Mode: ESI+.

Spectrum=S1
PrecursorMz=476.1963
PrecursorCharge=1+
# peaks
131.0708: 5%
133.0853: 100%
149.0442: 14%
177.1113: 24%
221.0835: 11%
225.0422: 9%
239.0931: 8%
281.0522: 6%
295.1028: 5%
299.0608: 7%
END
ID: Reads as siloxane background ion. Confidence 0.95. Elutes at 220 s.

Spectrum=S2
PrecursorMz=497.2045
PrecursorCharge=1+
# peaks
97.0046: 20% "CH6O3P+"
149.0356: 6% "C5H10O3P+"
167.0462: 8% "C5H12O4P+"
189.0303: 21% "C7H10O4P+"
197.0564: 50% "C6H14O5P+"
241.0615: 14% "C11H14O4P+"
245.0927: 100% "C11H18O4P+"
301.1553: 36% "C15H26O4P+"
391.1055: 7%
401.2073: 49% "C20H34O6P+"
419.2179: 15%
447.1678: 11% "C20H33O7P2+"
END
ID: Ion formula probably C21H39O9P2+. Confidence 0.51. Elutes at 429 s.

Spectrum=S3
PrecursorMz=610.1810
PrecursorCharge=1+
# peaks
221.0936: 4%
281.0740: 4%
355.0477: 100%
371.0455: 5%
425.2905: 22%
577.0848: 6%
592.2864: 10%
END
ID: Reads as siloxane background ion. A better scan would help confirm this. Confidence 0.93. Elutes at 94 s.

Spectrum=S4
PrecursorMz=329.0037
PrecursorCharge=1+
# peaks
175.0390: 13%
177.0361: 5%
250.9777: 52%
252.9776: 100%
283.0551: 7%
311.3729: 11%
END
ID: Formula candidates: C15H9N2O3S2+ 0.17. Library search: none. Elutes at 145 s.

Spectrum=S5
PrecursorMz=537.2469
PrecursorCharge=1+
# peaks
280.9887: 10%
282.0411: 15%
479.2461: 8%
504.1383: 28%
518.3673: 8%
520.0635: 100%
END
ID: Reads as siloxane background ion. A better scan would help confirm this. Confidence 0.93. Elutes at 811 s.

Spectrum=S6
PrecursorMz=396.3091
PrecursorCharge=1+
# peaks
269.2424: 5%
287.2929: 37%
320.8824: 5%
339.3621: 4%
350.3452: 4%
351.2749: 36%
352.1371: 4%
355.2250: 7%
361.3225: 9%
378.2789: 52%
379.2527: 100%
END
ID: Ion formula probably C23H42NO4+. Elutes at 1121 s.

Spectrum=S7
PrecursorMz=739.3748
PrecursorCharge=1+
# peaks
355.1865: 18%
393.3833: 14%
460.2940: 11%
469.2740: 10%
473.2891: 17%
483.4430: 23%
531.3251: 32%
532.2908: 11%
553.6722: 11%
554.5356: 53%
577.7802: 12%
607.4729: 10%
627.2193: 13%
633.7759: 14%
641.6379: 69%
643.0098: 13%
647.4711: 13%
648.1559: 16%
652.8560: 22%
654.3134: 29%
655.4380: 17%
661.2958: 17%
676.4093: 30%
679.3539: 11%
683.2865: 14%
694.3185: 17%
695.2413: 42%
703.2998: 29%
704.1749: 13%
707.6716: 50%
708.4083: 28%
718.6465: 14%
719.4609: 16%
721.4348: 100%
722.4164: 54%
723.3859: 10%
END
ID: Precursor loses C2H7N to 694.3185, C2H4O2 to 679.3539. No confident formula. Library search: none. Elutes at 607 s.

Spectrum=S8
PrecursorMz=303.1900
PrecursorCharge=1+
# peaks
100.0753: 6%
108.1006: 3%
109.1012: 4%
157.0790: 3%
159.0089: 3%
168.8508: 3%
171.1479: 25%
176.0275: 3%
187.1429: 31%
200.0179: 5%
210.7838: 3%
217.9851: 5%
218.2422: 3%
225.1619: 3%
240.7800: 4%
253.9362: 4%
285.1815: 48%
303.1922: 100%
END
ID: Precursor loses C5H8O4 to 171.1479. Low-mass fragments fit 109.1012 C8H13+, 100.0753 C5H10NO+. No confident formula. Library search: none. Elutes at 312 s.

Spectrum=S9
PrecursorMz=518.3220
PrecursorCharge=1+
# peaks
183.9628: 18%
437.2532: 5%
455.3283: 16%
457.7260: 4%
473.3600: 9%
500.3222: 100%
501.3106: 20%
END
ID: The ion is C26H49NO7P+. A better scan would help confirm this. Much of the strong signal is not assigned to this ion. Elutes at 359 s.

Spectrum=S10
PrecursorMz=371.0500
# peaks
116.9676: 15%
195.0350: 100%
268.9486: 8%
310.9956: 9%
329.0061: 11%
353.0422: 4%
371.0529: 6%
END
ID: Formula candidates: C15H16FN2O4S2+ 0.36. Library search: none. Elutes at 823 s.

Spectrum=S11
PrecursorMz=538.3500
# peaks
104.1067: 40% "C5H14NO+"
149.0442: 14% "C5H9O5+"
184.0724: 100% "C5H15NO4P+"
281.0500: 9%
283.0474: 10%
299.0606: 11%
300.0606: 4%
301.0578: 14%
304.9029: 4%
322.9133: 6%
346.9732: 5%
360.8369: 5%
397.2925: 7% "C23H41O5+"
417.0337: 7%
419.8510: 15%
478.8630: 6%
520.3380: 5% "C26H51NO7P+"
538.3477: 8% "C26H53NO8P+ (precursor)"
END
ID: Likely the lipid LPC 18:1;O (C26H52NO8P, [M+H]+). Confidence 0.88. Elutes at 1036 s.

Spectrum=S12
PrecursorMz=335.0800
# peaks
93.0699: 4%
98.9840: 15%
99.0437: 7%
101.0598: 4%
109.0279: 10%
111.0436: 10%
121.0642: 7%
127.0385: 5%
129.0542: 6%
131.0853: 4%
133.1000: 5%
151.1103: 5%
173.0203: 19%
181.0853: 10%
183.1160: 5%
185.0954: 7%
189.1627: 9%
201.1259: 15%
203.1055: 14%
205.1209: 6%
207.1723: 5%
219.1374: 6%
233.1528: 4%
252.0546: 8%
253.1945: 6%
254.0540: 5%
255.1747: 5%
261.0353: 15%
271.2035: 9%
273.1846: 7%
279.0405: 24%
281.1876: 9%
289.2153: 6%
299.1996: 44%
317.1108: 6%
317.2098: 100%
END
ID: Low-mass fragments fit 133.1000 C10H13+, 129.0542 C6H9O3+, 127.0385 C6H7O3+, 121.0642 C8H9O+, 111.0436 C6H7O2+, 109.0279 C6H5O2+, 99.0437 C5H7O2+. No confident formula. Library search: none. Elutes at 164 s.

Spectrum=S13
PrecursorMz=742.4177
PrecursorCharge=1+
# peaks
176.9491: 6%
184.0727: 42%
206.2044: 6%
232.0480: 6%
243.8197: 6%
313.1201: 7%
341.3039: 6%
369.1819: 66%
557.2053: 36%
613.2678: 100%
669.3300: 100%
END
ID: Formula candidates: C38H66NO9P2+ 0.16. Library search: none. Elutes at 1230 s.

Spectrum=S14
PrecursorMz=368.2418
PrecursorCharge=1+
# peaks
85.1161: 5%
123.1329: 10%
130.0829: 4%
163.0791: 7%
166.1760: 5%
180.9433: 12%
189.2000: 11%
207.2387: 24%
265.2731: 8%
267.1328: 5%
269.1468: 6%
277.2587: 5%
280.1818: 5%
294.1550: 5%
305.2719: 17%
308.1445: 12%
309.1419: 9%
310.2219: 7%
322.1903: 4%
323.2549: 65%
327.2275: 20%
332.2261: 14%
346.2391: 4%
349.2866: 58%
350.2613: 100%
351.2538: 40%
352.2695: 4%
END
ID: Ion formula probably C20H34NO5+. A better scan would help confirm this. Much of the strong signal is not assigned to this ion. Elutes at 440 s.

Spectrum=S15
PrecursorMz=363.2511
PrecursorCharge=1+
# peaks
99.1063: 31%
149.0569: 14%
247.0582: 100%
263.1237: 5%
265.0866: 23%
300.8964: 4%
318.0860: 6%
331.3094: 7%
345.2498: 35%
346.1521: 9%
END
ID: Ion formula probably C22H35O4+. Much of the strong signal is not assigned to this ion. Elutes at 278 s.

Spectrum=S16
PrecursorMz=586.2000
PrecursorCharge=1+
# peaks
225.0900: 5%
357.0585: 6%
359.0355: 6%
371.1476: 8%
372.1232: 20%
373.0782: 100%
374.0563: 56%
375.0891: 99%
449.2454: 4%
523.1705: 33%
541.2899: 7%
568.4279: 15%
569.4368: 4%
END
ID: Formula candidates: C28H32N3O11+ 0.14. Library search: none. Elutes at 1359 s.

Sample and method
Organism: Mus musculus
MS platform: LTQ Orbitrap Velos
Preparation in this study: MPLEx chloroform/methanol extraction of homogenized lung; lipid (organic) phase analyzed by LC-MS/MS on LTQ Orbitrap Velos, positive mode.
Sample: time: 4 days; method: lipidomics LC-MS/MS positive mode, LTQ Orbitrap Velos; material: lung
Title: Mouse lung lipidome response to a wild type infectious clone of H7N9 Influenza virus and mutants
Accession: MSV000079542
